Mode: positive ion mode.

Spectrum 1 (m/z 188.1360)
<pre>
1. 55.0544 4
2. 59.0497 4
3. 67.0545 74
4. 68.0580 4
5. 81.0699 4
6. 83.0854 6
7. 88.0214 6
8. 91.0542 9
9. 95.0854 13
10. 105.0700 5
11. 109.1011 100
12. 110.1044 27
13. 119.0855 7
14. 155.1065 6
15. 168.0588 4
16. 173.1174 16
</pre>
C10H19O3+; most likely C10H18O3 as [M+H]+. No structure assigned. The selected precursor is its M+1 isotope peak. It comes off at 6.6 min.

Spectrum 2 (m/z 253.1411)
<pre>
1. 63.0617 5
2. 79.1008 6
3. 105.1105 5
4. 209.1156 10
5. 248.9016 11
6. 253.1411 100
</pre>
C12H22NaO4+; most likely C12H22O4 as [M+Na]+. No structure assigned. It comes off at 6.7 min.

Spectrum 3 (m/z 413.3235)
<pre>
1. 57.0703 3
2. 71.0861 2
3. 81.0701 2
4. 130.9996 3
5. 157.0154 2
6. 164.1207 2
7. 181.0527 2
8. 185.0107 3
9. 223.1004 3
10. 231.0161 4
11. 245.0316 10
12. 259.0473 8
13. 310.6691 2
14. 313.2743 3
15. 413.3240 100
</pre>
Ion formula C22H46NaO5+; adduct and structure open. Another ion of the same compound would help confirm this. It comes off at 7.8 min.

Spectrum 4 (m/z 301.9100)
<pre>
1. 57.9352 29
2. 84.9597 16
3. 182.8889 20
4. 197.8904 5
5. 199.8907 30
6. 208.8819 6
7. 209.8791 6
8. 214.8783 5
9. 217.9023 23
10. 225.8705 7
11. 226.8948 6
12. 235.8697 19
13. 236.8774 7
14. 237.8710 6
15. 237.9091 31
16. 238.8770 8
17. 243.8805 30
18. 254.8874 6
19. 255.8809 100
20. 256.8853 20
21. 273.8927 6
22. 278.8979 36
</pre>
Reads as inorganic or metal-containing ion. It comes off at 11.9 min.

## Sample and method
Organism: Mus musculus
Instrument: Q Exactive
Preparation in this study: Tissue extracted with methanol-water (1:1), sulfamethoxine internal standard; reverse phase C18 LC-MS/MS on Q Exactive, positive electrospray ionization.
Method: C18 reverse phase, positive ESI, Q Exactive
Sex: female
Extract: methanol-water (1:1)
Title: ABX 3D Mouse Plates 17-21
Tags: Antibiotics, mouse models
